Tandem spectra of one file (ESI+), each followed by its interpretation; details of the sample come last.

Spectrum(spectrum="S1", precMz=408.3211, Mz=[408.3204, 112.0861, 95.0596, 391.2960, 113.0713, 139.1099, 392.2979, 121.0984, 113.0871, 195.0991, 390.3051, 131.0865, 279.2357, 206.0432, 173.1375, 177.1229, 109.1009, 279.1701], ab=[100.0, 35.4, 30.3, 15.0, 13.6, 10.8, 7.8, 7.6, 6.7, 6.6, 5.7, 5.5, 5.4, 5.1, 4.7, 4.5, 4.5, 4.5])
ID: Ion formula probably C23H42N3O3+. Eluted at 5.5 min.
Peak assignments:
95.0596 = C5H7N2+
109.1009 = C8H13+
112.0861 = C5H10N3+
113.0713 = C5H9N2O+
121.0984 = C4H13N2O2+
131.0865 = C10H11+
177.1229 = C7H17N2O3+
279.1701 = C15H23N2O3+
391.2960 = C23H39N2O3+ (loss of NH3)
408.3204 = C23H42N3O3+ precursor

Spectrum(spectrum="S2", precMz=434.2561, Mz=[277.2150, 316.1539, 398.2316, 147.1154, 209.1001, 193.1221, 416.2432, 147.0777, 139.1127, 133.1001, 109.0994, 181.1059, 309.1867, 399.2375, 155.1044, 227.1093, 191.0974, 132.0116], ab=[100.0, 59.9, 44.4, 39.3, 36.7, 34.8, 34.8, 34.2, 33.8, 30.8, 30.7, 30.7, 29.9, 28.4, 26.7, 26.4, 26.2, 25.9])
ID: Precursor loses H2O to 416.2432, 2 H2O to 398.2316. Low-mass fragments fit 139.1127 C9H15O+. No confident formula. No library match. Eluted at 5.5 min.

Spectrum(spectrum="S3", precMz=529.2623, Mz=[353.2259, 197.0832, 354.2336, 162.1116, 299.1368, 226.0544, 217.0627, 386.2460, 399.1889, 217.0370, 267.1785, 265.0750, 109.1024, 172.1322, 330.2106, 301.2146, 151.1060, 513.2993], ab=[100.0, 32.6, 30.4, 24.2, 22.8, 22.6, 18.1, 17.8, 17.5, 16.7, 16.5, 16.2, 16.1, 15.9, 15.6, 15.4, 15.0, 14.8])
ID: Precursor loses C6H8O6 to 353.2259. Low-mass fragments fit 151.1060 C5H15N2O3+, 109.1024 C8H13+. No confident formula. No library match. Eluted at 5.7 min.

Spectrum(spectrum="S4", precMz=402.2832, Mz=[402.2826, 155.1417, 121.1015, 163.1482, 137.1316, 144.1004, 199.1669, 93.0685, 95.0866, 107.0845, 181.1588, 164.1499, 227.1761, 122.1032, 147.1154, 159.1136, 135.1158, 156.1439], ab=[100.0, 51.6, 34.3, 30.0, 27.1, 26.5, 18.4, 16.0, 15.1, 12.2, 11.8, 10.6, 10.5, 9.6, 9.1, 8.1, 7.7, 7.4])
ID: C21H40NO6+; most likely C21H39NO6 as [M+H]+. No structure assigned. Eluted at 6.0 min.
Peak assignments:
93.0685 = C7H9+
95.0866 = C7H11+
107.0845 = C8H11+
121.1015 = C9H13+
135.1158 = C10H15+
137.1316 = C10H17+
144.1004 = C7H14NO2+
147.1154 = C11H15+
155.1417 = C10H19O+
163.1482 = C12H19+
181.1588 = C12H21O+
199.1669 = C12H23O2+
402.2826 = C21H40NO6+ precursor

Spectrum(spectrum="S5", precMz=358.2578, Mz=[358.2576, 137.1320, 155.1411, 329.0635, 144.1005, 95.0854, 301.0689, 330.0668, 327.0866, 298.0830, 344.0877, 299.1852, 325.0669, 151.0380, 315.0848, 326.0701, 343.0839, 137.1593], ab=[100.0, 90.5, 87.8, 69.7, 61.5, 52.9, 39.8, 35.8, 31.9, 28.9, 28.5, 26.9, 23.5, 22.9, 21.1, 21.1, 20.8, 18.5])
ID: Ion formula probably C19H36NO5+. This scan alone may not settle the call. Some main peaks are unassigned, so the spectrum may be mixed. Eluted at 6.0 min.

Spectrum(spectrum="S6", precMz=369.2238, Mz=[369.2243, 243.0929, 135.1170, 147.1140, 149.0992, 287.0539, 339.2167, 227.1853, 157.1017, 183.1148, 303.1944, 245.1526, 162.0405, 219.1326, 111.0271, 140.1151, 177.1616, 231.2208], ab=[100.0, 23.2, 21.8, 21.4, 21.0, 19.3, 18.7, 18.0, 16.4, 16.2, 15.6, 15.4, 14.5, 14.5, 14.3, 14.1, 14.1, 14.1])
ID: The ion is C18H34NaO6+. This ion alone may not settle the call. Eluted at 6.1 min.

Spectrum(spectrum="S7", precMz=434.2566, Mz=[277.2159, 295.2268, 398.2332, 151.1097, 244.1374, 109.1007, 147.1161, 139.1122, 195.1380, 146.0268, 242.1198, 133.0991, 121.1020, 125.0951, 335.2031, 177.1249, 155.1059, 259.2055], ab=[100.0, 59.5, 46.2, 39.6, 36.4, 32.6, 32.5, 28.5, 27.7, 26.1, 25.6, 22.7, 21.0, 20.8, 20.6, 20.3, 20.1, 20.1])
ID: Ion formula probably C21H40NO6S+. This ion alone may not settle the call. Eluted at 6.1 min.
Peak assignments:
109.1007 = C8H13+
121.1020 = C9H13+
125.0951 = C8H13O+
133.0991 = C10H13+
139.1122 = C9H15O+
146.0268 = C5H8NO2S+
147.1161 = C11H15+
151.1097 = C10H15O+
155.1059 = C9H15O2+
177.1249 = C12H17O+
195.1380 = C12H19O2+
242.1198 = C12H20NO2S+
244.1374 = C12H22NO2S+
295.2268 = C18H31O3+
335.2031 = C20H31O2S+ (loss of CH9NO4)
398.2332 = C21H36NO4S+ (loss of 2 H2O)

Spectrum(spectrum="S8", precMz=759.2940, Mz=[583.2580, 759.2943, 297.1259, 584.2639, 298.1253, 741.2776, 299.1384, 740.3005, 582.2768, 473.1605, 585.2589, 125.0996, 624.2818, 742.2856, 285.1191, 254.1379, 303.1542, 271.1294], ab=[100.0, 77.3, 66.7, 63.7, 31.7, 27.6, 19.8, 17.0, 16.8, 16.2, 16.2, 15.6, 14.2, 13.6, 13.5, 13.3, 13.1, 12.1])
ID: Precursor loses H2O to 741.2776, C6H8O6 to 583.2580. No confident formula. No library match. Eluted at 6.2 min.

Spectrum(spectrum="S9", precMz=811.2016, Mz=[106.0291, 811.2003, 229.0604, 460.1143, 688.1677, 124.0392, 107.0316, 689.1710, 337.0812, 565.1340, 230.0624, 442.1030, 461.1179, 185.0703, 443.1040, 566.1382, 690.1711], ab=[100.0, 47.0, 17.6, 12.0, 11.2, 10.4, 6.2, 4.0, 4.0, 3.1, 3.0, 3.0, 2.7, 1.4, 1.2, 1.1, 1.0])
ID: [M+H]+ of C42H30N6O12, probably inositol hexanicotinate, O=C(OC1C(OC(=O)c2cccnc2)C(OC(=O)c2cccnc2)C(OC(=O)c2cccnc2)C(OC(=O)c2cccnc2)C1OC(=O)c1cccnc1)c1cccnc1. Eluted at 6.2 min.
Peak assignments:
106.0291 = C6H4NO+ from *C(=O)c1cccnc1
124.0392 = C6H6NO2+ from *OC(=O)c1cccnc1
229.0604 = C12H9N2O3+
811.2003 = C42H31N6O12+ precursor
Candidates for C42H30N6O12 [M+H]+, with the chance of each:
inositol hexanicotinate, O=C(OC1C(OC(=O)c2cccnc2)C(OC(=O)c2cccnc2)C(OC(=O)c2cccnc2)C(OC(=O)c2cccnc2)C1OC(=O)c1cccnc1)c1cccnc1 (0.81)
other (0.19)

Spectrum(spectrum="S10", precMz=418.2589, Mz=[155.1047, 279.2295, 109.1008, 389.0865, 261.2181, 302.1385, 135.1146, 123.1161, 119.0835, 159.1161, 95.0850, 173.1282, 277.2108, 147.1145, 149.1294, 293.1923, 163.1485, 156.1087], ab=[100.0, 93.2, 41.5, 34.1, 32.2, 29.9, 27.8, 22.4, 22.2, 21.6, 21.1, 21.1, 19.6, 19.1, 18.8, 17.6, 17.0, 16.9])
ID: C21H40NO5S+; most likely C21H39NO5S as [M+H]+. No structure assigned. This scan alone may not settle the call. Eluted at 6.4 min.
Peak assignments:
95.0850 = C7H11+
109.1008 = C8H13+
119.0835 = C9H11+
123.1161 = C9H15+
135.1146 = C10H15+
147.1145 = C11H15+
155.1047 = C9H15O2+
159.1161 = C12H15+
163.1485 = C12H19+
261.2181 = C18H29O+
279.2295 = C18H31O2+
293.1923 = C18H29OS+
302.1385 = C14H24NO4S+

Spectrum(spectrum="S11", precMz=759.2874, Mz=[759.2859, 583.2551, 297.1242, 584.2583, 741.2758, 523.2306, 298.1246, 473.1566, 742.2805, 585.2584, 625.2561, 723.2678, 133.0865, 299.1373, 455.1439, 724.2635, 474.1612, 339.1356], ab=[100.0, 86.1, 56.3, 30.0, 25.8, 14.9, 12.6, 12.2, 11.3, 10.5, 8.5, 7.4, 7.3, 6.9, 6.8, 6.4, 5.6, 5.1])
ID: C39H43N4O12+; most likely C39H42N4O12 as [M+H]+. No structure assigned. Eluted at 6.4 min.
Peak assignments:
133.0865 = C6H13O3+
723.2678 = C39H39N4O10+ (loss of 2 H2O)
741.2758 = C39H41N4O11+ (loss of H2O)
759.2859 = C39H43N4O12+ precursor

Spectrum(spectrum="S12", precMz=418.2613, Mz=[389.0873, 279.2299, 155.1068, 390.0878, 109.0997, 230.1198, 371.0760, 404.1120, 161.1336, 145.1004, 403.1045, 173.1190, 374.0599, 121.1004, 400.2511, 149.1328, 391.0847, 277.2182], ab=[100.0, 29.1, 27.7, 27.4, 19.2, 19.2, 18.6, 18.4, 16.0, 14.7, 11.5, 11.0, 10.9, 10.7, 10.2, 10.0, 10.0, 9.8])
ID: Ion formula probably C21H40NO5S+. This scan alone may not settle the call. Some main peaks are unassigned, so the spectrum may be mixed. Eluted at 6.4 min.

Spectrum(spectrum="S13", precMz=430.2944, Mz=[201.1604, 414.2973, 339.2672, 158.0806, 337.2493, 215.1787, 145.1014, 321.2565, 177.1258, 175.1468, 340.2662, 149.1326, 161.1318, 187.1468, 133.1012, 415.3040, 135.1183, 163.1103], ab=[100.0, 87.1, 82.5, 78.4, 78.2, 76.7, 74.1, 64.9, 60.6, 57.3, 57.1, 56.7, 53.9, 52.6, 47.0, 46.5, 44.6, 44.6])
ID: The ion is C26H40NO4+. Eluted at 6.4 min.
Peak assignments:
133.1012 = C10H13+
145.1014 = C11H13+
149.1326 = C11H17+
158.0806 = C7H12NO3+
161.1318 = C12H17+
163.1103 = C11H15O+
175.1468 = C13H19+
177.1258 = C12H17O+
187.1468 = C14H19+
215.1787 = C16H23+
321.2565 = C24H33+
337.2493 = C24H33O+ (loss of C2H7NO3)
339.2672 = C24H35O+ (loss of C2H5NO3)

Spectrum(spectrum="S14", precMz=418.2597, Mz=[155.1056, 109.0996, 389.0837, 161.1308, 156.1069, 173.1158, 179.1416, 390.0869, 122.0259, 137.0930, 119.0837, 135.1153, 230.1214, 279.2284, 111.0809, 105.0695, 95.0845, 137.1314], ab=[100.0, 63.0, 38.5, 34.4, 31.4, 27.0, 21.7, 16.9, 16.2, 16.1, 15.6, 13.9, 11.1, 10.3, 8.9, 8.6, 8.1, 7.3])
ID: C21H40NO5S+; most likely C21H39NO5S as [M+H]+. No structure assigned. Eluted at 6.4 min.
Peak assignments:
95.0845 = C7H11+
105.0695 = C8H9+
109.0996 = C8H13+
111.0809 = C7H11O+
119.0837 = C9H11+
122.0259 = C3H8NO2S+
135.1153 = C10H15+
137.1314 = C10H17+
155.1056 = C9H15O2+
161.1308 = C12H17+
173.1158 = C9H17O3+
179.1416 = C12H19O+
230.1214 = C11H20NO2S+
279.2284 = C18H31O2+

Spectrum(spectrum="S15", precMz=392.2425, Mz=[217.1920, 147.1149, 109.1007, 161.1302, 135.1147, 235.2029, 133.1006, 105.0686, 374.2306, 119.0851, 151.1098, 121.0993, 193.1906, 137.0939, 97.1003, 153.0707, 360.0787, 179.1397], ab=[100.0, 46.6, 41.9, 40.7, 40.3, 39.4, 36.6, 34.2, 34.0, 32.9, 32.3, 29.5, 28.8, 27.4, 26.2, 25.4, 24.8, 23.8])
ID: Ion formula probably C22H34NO5+. This scan alone may not settle the call. Eluted at 6.5 min.
Peak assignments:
97.1003 = C7H13+
105.0686 = C8H9+
109.1007 = C8H13+
119.0851 = C9H11+
121.0993 = C9H13+
133.1006 = C10H13+
135.1147 = C10H15+
137.0939 = C9H13O+
147.1149 = C11H15+
151.1098 = C10H15O+
153.0707 = C12H9+
161.1302 = C12H17+
217.1920 = C16H25+
235.2029 = C16H27O+
374.2306 = C22H32NO4+ (loss of H2O)

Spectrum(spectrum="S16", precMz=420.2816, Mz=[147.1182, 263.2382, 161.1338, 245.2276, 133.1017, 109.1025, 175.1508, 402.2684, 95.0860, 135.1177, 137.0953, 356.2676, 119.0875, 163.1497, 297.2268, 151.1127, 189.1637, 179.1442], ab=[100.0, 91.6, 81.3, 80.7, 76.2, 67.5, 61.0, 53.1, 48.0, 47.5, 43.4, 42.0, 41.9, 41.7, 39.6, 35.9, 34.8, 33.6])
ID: Precursor loses H2O to 402.2684, CH2O2 + H2O to 356.2676. Low-mass fragments fit 151.1127 C10H15O+, 135.1177 C10H15+, 109.1025 C8H13+, 95.0860 C7H11+. No confident formula. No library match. Eluted at 7.1 min.

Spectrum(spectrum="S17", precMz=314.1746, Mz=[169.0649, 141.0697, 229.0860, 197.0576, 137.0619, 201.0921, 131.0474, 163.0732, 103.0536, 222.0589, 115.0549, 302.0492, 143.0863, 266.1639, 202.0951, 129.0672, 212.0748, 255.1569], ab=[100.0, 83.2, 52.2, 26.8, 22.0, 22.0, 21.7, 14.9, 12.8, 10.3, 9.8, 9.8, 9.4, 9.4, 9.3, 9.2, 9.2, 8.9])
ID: Ion formula probably C19H24NO3+. Eluted at 7.2 min.
Peak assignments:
103.0536 = C8H7+
115.0549 = C9H7+
131.0474 = C9H7O+
141.0697 = C11H9+
143.0863 = C11H11+
163.0732 = C10H11O2+
169.0649 = C12H9O+
197.0576 = C13H9O2+
201.0921 = C13H13O2+
229.0860 = C14H13O3+ (loss of C5H11N)

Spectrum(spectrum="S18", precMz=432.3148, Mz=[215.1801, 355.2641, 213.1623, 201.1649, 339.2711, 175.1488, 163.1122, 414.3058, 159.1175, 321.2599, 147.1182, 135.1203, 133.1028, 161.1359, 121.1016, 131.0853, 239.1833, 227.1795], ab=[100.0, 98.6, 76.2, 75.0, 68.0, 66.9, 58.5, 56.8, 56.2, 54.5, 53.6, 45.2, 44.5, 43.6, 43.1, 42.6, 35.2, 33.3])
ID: Ion formula probably C26H42NO4+. Eluted at 7.3 min.
Peak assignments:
121.1016 = C9H13+
131.0853 = C10H11+
159.1175 = C12H15+
163.1122 = C11H15O+
175.1488 = C13H19+
201.1649 = C15H21+
213.1623 = C16H21+
215.1801 = C16H23+
227.1795 = C17H23+
321.2599 = C24H33+
355.2641 = C24H35O2+ (loss of C2H7NO2)

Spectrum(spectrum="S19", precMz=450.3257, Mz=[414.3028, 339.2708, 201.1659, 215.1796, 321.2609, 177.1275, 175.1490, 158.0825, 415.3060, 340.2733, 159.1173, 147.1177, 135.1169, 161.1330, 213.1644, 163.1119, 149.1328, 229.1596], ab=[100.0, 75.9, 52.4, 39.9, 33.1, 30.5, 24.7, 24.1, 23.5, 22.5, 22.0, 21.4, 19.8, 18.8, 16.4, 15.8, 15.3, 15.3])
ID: [M+H]+ of C26H43NO5, probably Glycoursodeoxycholic acid, CC(CCC(=O)NCC(=O)O)C1CCC2C3C(O)CC4CC(O)CCC4(C)C3CCC12C. Eluted at 7.3 min.
Peak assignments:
135.1169 = C10H15+
147.1177 = C11H15+
149.1328 = C11H17+
159.1173 = C12H15+
161.1330 = C12H17+
163.1119 = C11H15O+
175.1490 = C13H19+
177.1275 = C12H17O+
213.1644 = C16H21+
215.1796 = C16H23+
229.1596 = C16H21O+
321.2609 = C17H37O5+
339.2708 = C24H35O+
414.3028 = C26H40NO3+ (loss of 2 H2O)
Candidates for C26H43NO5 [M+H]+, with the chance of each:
Glycoursodeoxycholic acid, CC(CCC(=O)NCC(=O)O)C1CCC2C3C(O)CC4CC(O)CCC4(C)C3CCC12C (0.83)
glycodeoxycholic acid, CC(CCC(=O)NCC(=O)O)C1CCC2C3CCC4CC(O)CCC4(C)C3CC(O)C12C (0.03)
other (0.14)

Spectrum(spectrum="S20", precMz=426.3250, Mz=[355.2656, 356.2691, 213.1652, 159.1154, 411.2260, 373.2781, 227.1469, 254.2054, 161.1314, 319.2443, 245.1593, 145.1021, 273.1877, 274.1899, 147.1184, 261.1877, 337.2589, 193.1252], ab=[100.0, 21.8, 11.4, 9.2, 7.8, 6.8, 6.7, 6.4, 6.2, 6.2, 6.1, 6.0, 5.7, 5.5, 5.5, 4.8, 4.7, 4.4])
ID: Ion formula probably C24H44NO5+. This scan alone may not settle the call. Eluted at 7.3 min.
Peak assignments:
145.1021 = C11H13+
159.1154 = C12H15+
161.1314 = C12H17+
213.1652 = C16H21+
319.2443 = C17H35O5+
355.2656 = C24H35O2+ (loss of H9NO3)
Candidates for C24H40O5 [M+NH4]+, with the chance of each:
Muricholic acid, CC(CCC(=O)O)C1CCC2C3C(O)C(O)C4CC(O)CCC4(C)C3CCC12C (0.18)
cholic acid, CC(CCC(=O)O)C1CCC2C3C(O)CC4CC(O)CCC4(C)C3CC(O)C12C (0.09)
CC(CCC(=O)O)C1CC(O)C2C3CCC4CC(O)CCC4(C)C3C(O)CC12C (0.03)
other (0.70)

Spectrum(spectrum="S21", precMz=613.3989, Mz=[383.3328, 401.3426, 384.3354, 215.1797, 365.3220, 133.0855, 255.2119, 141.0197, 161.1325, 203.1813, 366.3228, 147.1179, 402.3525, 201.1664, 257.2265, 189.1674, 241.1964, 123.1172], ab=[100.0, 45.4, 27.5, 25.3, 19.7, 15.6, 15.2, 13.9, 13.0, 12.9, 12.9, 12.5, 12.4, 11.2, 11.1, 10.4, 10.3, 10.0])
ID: C33H57O10+; most likely C33H56O10 as [M+H]+. No structure assigned. Eluted at 7.3 min.
Peak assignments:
123.1172 = C9H15+
133.0855 = C6H13O3+
147.1179 = C11H15+
161.1325 = C12H17+
215.1797 = C16H23+
241.1964 = C18H25+
255.2119 = C19H27+
257.2265 = C19H29+
383.3328 = C27H43O+
401.3426 = C27H45O2+

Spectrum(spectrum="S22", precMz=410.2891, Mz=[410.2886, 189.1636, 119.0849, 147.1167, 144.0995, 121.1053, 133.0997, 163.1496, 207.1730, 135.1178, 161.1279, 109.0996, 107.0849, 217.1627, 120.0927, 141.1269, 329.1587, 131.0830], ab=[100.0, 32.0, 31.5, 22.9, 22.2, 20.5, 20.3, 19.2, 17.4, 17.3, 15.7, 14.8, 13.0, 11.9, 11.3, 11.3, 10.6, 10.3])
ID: Ion formula probably C23H40NO5+. Eluted at 7.5 min.
Peak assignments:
107.0849 = C8H11+
109.0996 = C8H13+
119.0849 = C9H11+
133.0997 = C10H13+
135.1178 = C10H15+
141.1269 = C9H17O+
144.0995 = C7H14NO2+
147.1167 = C11H15+
189.1636 = C14H21+
207.1730 = C14H23O+
410.2886 = C23H40NO5+ precursor

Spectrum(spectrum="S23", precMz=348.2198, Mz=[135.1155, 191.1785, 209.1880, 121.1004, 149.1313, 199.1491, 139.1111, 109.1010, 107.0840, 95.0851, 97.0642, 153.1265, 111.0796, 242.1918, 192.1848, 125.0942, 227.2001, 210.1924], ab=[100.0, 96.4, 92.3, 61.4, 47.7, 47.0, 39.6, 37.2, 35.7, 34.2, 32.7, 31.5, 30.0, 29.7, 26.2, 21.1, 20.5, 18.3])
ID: C17H34NO4S+; most likely C17H33NO4S as [M+H]+. No structure assigned. Eluted at 7.5 min.
Peak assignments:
95.0851 = C7H11+
97.0642 = C6H9O+
107.0840 = C8H11+
109.1010 = C8H13+
111.0796 = C7H11O+
121.1004 = C9H13+
125.0942 = C8H13O+
135.1155 = C10H15+
139.1111 = C9H15O+
149.1313 = C11H17+
153.1265 = C10H17O+
191.1785 = C14H23+
209.1880 = C14H25O+
227.2001 = C14H27O2+
Candidates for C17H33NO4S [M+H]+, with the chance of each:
CCCCCCCCCCCC(CC(=O)O)SCC(N)C(=O)O (in silico) (0.19)
other (0.81)

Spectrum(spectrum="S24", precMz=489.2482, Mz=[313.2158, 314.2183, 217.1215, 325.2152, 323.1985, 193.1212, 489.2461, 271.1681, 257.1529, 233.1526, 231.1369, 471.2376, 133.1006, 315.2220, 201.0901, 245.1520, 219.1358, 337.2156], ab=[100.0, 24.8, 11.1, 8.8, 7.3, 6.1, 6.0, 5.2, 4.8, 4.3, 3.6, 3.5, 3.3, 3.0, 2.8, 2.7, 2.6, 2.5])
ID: Ion formula probably C27H37O8+. Eluted at 7.5 min.
Peak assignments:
193.1212 = C12H17O2+
217.1215 = C14H17O2+
233.1526 = C15H21O2+
257.1529 = C17H21O2+
271.1681 = C18H23O2+
313.2158 = C21H29O2+
323.1985 = C22H27O2+
325.2152 = C22H29O2+
489.2461 = C27H37O8+ precursor

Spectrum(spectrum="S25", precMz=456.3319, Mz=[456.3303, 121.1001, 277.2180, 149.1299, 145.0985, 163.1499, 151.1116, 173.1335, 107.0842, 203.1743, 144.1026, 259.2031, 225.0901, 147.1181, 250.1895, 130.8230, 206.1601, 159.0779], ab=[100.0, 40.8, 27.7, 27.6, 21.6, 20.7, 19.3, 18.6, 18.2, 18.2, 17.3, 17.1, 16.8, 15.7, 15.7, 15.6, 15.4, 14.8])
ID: A weak lead: CAR 18:2;O2, C25H45NO6, [M+H]+. This scan alone may not settle the call. Eluted at 7.5 min.
Peak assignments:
107.0842 = C8H11+
121.1001 = C9H13+
144.1026 = C7H14NO2+
147.1181 = C11H15+
151.1116 = C10H15O+
173.1335 = C13H17+
225.0901 = C15H13O2+
277.2180 = C18H29O2+
456.3303 = C25H46NO6+ precursor

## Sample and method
Organisms in the study include: Homo sapiens, Rattus norvegicus
Acquired on: maXis
Preparation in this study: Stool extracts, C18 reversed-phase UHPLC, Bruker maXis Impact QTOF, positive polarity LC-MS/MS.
Material: stool
Method: C18 RP-UHPLC, positive mode, Bruker maXis Impact
Dataset: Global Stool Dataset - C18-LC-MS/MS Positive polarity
